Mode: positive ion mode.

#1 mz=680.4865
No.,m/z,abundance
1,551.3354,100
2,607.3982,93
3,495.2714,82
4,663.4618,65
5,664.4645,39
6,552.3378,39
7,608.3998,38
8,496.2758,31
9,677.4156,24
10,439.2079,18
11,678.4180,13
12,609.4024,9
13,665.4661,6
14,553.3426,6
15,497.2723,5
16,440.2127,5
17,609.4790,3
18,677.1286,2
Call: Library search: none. Tentative formulas, best first: C35H71NO9P+, score 0.33. Neutral losses: NH3 to 663.4618. RT = 695 s

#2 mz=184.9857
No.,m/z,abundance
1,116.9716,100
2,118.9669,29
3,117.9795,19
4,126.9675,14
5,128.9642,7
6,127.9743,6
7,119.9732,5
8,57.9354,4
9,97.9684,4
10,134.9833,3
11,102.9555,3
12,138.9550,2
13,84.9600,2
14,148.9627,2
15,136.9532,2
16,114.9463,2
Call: Likely inorganic or metal-containing ion. Confidence 0.80. RT = 735 s

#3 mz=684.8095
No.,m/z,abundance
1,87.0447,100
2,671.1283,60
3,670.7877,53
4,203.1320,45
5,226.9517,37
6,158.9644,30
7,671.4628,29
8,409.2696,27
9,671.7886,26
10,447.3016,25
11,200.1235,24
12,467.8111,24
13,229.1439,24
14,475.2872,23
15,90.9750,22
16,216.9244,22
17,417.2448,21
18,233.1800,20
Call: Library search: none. Formula: undetermined. Fragments with one fitting formula: 87.0447 C4H7O2+. RT = 704 s

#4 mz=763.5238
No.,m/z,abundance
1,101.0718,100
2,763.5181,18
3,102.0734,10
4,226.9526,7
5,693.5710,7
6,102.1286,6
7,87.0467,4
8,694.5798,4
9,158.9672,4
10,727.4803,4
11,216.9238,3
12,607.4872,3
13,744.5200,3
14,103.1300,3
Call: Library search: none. Formula: undetermined. Fragments with one fitting formula: 102.1286 C6H16N+, 101.0718 C4H9N2O+. RT = 696 s

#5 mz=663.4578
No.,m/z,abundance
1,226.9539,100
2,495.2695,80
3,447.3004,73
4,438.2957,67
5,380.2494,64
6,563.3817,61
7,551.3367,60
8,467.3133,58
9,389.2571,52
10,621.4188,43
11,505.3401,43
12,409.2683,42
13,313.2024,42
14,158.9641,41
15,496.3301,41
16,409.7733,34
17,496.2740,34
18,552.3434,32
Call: Tentative composition C42H64O4P+. A better scan would help confirm this. RT = 699 s

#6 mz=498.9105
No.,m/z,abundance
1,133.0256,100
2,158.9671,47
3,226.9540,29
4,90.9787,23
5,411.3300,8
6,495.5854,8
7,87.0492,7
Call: Likely inorganic or metal-containing ion. Confidence 0.80. RT = 664 s

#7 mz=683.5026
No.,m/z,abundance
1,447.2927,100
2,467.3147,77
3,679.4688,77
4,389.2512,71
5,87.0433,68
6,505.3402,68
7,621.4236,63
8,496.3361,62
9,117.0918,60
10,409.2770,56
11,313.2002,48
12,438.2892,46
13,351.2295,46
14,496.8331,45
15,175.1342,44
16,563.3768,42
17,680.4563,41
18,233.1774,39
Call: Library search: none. Formula: undetermined. Fragments with one fitting formula: 117.0918 C6H13O2+, 87.0433 C4H7O2+. RT = 712 s

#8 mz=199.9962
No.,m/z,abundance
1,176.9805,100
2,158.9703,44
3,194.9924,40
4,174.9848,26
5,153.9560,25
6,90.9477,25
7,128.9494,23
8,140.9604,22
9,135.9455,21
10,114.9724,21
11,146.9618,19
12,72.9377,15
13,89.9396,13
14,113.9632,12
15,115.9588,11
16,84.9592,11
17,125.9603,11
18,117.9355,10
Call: Likely inorganic or metal-containing ion. Confidence 0.80. RT = 743 s

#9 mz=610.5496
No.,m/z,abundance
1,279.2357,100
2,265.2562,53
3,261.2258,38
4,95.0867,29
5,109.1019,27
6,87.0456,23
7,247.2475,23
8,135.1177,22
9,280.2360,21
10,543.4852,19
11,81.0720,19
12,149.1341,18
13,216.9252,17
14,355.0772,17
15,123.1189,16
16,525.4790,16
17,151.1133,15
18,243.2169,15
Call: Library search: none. Formula: undetermined. Fragments with one fitting formula: 135.1177 C10H15+, 109.1019 C8H13+. RT = 684 s

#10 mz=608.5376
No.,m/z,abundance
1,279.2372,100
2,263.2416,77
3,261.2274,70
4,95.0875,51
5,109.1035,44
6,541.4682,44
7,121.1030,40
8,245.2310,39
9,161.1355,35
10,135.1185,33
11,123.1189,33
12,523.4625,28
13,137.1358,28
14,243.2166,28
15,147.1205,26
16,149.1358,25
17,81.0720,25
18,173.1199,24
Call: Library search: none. Formula: undetermined. RT = 654 s

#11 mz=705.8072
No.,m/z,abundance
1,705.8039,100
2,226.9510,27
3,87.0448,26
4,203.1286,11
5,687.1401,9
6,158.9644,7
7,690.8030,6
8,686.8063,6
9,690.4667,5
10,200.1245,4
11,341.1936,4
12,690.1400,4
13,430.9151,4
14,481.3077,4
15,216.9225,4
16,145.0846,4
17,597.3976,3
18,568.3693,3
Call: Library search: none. Formula: undetermined. Fragments with one fitting formula: 87.0448 C4H7O2+. RT = 725 s

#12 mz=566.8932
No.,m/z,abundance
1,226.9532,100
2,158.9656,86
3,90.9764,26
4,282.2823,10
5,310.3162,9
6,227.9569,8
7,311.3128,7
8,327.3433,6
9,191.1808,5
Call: Likely inorganic or metal-containing ion. Confidence 0.80. RT = 706 s

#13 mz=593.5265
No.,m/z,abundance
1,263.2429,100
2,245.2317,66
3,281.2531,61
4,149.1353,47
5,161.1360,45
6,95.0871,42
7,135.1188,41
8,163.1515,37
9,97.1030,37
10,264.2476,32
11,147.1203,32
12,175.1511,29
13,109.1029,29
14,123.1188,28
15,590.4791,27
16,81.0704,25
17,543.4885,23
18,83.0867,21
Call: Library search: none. Formula: undetermined. Fragments with one fitting formula: 81.0704 C6H9+. RT = 644 s

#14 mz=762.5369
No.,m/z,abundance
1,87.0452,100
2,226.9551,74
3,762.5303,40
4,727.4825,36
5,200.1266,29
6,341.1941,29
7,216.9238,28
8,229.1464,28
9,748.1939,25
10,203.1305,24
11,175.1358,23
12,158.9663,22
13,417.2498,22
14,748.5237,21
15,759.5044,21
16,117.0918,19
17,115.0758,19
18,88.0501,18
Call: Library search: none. Formula: undetermined. Fragments with one fitting formula: 117.0918 C6H13O2+, 115.0758 C6H11O2+, 87.0452 C4H7O2+. RT = 673 s

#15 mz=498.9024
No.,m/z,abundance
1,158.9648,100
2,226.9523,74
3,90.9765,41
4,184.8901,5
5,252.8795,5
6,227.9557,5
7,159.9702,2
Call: Likely salt cluster ion: C7H3O10F6Na6+. Confidence 0.96. RT = 730 s

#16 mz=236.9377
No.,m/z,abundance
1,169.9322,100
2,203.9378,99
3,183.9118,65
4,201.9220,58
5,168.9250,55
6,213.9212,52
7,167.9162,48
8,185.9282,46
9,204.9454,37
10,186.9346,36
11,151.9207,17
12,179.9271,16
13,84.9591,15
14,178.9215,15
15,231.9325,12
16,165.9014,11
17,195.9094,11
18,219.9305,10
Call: Likely inorganic or metal-containing ion. Confidence 0.80. RT = 748 s

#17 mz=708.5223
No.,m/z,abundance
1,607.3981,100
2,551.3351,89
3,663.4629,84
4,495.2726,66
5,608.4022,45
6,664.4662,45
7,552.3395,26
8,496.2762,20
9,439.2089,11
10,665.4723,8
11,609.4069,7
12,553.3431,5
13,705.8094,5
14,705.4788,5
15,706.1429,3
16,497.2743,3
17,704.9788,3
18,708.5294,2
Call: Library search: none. Tentative formulas, best first: C44H70NO6+, score 0.11; C37H75NO9P+, score 0.11. Neutral losses: C2H7N to 663.4629. RT = 694 s

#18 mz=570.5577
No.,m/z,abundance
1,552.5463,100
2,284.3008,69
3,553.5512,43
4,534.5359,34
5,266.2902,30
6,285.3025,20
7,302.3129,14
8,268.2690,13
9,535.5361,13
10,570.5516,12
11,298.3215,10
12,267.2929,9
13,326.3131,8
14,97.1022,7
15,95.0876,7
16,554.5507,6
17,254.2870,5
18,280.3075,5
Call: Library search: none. Formula: undetermined. Neutral losses: H2O to 552.5463, 2 H2O to 534.5359. Fragments with one fitting formula: 97.1022 C7H13+. RT = 651 s

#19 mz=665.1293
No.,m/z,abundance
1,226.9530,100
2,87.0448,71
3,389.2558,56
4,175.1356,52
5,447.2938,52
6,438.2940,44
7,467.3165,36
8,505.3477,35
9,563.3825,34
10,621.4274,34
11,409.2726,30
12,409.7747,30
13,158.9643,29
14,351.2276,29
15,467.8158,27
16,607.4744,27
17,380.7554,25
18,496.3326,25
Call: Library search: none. Formula: undetermined. Fragments with one fitting formula: 87.0448 C4H7O2+. RT = 690 s

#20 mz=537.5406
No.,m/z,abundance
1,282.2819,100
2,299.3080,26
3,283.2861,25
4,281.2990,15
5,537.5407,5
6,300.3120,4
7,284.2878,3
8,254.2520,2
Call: The ion is C34H69N2O2+. RT = 700 s

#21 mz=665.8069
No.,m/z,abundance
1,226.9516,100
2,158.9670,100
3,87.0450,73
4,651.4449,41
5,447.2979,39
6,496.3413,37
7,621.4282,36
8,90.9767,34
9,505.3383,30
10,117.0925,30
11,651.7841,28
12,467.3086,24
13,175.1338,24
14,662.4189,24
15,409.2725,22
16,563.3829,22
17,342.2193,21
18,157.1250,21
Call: Likely inorganic or metal-containing ion. A better scan would help confirm this. Confidence 0.78. RT = 689 s

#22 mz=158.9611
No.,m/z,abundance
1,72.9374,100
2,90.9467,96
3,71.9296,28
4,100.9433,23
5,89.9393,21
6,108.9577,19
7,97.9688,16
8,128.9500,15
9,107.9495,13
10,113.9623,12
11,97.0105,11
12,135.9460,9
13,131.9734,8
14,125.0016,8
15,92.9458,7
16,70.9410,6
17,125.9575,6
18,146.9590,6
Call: Likely inorganic or metal-containing ion. Confidence 0.80. RT = 749 s

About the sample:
Organism or sample type: Mus musculus
Acquired on: maXis
Preparation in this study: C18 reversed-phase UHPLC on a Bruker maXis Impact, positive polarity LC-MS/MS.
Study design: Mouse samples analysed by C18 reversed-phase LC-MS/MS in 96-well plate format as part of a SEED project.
Sample metadata: method: C18 reversed-phase UHPLC, positive mode, maXis Impact
Title: SEED - select analysis files
